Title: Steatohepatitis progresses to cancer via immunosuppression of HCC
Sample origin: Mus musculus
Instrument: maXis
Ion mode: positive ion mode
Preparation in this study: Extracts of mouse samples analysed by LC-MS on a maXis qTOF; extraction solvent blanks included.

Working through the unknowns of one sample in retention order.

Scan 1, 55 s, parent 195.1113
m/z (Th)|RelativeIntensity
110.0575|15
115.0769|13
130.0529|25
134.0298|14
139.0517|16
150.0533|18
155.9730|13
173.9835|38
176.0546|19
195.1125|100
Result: Precursor loses C2H7N to 150.0533.

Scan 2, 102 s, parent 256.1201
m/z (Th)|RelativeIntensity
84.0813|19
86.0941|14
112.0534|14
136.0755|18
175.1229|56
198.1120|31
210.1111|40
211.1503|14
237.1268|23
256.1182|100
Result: Fragments with one fitting formula: 84.0813 C5H10N+. Commonly read as 84.0813 (lysine or pipecolate immonium), though other structures fit.

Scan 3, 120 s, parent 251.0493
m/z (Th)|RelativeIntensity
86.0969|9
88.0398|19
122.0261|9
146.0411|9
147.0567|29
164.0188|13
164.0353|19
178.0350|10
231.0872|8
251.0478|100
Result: Unknown.

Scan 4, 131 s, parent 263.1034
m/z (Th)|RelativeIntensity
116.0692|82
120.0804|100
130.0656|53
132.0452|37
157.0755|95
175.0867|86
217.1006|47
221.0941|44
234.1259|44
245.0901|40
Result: Tentative composition C13H15N2O4+. This scan alone may not settle the call.

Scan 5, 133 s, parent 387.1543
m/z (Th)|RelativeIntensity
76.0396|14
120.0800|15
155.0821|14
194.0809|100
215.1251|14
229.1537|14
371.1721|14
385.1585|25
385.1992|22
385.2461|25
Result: Possibly a dimer of the ion at 194.0809. Fragments with one fitting formula: 155.0821 C7H11N2O2+, 76.0396 C2H6NO2+.

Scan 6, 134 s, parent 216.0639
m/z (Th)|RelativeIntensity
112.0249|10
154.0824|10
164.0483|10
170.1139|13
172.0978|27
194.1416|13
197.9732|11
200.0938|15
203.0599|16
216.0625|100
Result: Ion formula C10H11NNaO3+; adduct and structure open. Another ion of the same compound would help confirm this.

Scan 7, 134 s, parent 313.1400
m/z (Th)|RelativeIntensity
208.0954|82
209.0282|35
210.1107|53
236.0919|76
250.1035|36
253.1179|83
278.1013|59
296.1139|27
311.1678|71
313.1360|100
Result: Precursor loses NH3 to 296.1139. Tentative formulas, best first: C14H21N2O6+ (score 0.86, explains 45%). The first would be C14H20N2O6 as [M+H]+. Under C14H21N2O6+: fragments: 296.1139 C14H18NO6+, 253.1179 C12H17N2O4+, 236.0919 C12H14NO4+.

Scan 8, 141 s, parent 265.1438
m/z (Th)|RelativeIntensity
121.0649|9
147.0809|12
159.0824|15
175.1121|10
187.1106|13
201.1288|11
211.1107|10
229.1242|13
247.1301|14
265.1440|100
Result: Precursor loses 2 H2O to 229.1242, CH2O2 + H2O to 201.1288.

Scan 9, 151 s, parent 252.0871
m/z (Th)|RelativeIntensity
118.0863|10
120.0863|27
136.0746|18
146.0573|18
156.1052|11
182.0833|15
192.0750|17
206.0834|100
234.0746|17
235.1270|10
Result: Tentative composition C12H14NO5+.

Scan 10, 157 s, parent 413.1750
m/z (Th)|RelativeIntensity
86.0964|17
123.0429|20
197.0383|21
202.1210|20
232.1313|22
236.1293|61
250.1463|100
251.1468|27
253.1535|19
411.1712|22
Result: Fragments with one fitting formula: 86.0964 C5H12N+. Commonly read as 86.0964 (leucine or isoleucine immonium), though other structures fit.

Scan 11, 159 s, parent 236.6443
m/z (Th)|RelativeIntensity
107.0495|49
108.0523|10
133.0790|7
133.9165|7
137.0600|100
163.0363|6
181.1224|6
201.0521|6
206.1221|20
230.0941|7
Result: No confident match or formula.

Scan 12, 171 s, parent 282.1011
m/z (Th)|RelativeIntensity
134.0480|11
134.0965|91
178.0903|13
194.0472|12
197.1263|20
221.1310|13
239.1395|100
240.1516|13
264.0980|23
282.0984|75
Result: Fragments with one fitting formula: 134.0965 C9H12N+.

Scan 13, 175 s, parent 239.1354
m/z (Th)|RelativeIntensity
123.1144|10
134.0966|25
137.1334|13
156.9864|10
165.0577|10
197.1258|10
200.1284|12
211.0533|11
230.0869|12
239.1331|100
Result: Precursor loses C2H2O to 197.1258.

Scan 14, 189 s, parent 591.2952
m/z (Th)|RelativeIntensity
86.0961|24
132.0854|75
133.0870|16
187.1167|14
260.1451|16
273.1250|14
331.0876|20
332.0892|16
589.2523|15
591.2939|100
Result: Fragments with one fitting formula: 86.0961 C5H12N+. Commonly read as 86.0961 (leucine or isoleucine immonium), though other structures fit.

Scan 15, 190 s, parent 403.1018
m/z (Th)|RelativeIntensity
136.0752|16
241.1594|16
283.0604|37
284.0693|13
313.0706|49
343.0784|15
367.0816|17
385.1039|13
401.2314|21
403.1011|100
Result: Tentative composition C20H19O9+.

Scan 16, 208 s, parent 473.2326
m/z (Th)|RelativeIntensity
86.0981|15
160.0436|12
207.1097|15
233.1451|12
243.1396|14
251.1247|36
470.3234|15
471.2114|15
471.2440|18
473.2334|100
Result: No annotation.

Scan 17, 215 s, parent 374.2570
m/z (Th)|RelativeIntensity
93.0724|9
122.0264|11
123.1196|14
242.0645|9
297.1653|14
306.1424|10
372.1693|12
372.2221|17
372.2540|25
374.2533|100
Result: No annotation.

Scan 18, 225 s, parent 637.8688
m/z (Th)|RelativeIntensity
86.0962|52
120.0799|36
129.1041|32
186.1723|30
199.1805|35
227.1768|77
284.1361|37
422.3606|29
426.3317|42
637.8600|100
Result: Fragments with one fitting formula: 86.0962 C5H12N+. Commonly read as 86.0962 (leucine or isoleucine immonium), though other structures fit.

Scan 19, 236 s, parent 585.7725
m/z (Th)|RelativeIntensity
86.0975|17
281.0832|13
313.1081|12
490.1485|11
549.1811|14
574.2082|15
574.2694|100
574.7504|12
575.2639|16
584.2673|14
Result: Fragments with one fitting formula: 86.0975 C5H12N+. Commonly read as 86.0975 (leucine or isoleucine immonium), though other structures fit.

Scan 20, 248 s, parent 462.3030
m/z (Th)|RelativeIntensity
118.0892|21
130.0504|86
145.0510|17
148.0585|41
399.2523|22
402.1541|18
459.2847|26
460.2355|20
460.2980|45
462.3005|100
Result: Fragments with one fitting formula: 130.0504 C5H8NO3+.

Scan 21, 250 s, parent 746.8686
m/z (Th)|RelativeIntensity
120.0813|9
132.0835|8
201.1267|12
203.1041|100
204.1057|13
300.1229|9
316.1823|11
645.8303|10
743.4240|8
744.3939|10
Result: Fragments with one fitting formula: 120.0813 C8H10N+.

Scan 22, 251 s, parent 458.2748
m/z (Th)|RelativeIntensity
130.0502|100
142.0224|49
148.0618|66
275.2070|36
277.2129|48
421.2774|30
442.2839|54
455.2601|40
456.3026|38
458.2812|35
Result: Tentative composition C23H40NO8+.

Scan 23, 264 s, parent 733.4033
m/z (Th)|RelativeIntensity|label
145.0505|11|C6H9O4+
163.0582|35|
355.2629|100|C24H35O2+
356.2685|14|
373.2732|76|C24H37O3+
374.2762|25|
391.2848|95|C24H39O4+
392.2858|32|
571.3480|32|C30H51O10+
733.3998|18|precursor
Result: Tentative composition C36H61O15+.

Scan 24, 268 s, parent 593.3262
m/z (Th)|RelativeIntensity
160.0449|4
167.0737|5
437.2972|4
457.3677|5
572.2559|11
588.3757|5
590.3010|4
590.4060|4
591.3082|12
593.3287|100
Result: Tentative composition C30H50NaO10+. Another ion of the same compound would help confirm this.

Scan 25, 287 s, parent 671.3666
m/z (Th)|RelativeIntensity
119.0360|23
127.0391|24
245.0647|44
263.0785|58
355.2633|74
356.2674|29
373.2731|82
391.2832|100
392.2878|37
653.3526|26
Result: Unassigned.

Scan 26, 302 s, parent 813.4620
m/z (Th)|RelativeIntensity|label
355.2635|100|C24H35O2+
356.2639|21|
373.2725|91|
391.2849|28|C24H39O4+
437.3438|35|C30H45O2+
439.3579|28|C30H47O2+
455.3522|23|C30H47O3+
457.3667|25|C30H49O3+
811.4458|21|
813.4607|57|precursor
Result: Ion C42H69O15+, likely [M+H]+ of C42H68O15; structure open.

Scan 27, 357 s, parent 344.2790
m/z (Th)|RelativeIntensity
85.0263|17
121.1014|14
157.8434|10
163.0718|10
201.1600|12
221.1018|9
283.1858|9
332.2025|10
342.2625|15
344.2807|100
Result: Tentative composition C19H38NO4+. This scan alone may not settle the call.

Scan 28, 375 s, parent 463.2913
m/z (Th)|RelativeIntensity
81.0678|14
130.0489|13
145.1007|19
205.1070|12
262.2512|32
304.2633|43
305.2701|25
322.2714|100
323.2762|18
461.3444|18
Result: Precursor loses C2H8NO4P to 322.2714.

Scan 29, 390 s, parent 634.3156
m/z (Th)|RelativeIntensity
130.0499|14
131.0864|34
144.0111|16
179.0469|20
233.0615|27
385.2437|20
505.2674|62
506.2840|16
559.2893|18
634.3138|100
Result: Fragments with one fitting formula: 131.0864 C10H11+, 130.0499 C5H8NO3+.

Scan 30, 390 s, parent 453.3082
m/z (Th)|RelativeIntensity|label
159.1182|5|C12H15+
161.1337|6|C12H17+
201.1683|8|
203.1787|5|
294.2804|7|C19H36NO+
312.2919|100|C19H38NO2+
313.2959|18|
314.3029|7|
434.2682|6|
453.3037|14|
Result: Tentatively the lipid PE-Cer 19:0;O2 (C21H45N2O6P, [M+H]+).

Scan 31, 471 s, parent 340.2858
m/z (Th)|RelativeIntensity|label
81.0692|22|C6H9+
95.0853|26|C7H11+
123.1178|19|C9H15+
262.2535|100|C18H32N+ loss of C2H6O3
263.2595|16|
279.2322|82|C18H31O2+ loss of C2H7NO
297.2447|28|C18H33O3+ loss of C2H5N
304.2638|19|C20H34NO+ loss of 2 H2O
322.2748|47|C20H36NO2+ loss of H2O
325.2716|22|
Result: Probably Cer 20:2;O2, C20H37NO3, as [M+H]+.

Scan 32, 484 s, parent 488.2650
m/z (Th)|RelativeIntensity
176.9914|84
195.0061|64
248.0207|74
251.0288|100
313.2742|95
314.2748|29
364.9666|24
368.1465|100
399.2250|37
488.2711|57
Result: Unassigned.

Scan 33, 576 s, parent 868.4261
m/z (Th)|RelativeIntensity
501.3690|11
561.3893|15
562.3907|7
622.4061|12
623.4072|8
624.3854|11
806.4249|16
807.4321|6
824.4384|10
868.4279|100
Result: Precursor loses CO2 to 824.4384.

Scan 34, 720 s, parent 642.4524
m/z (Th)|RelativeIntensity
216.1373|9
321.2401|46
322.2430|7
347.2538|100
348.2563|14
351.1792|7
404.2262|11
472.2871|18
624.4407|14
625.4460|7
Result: Tentative formulas, best first: C34H64N3O6S+ (score 0.22, explains 87%).
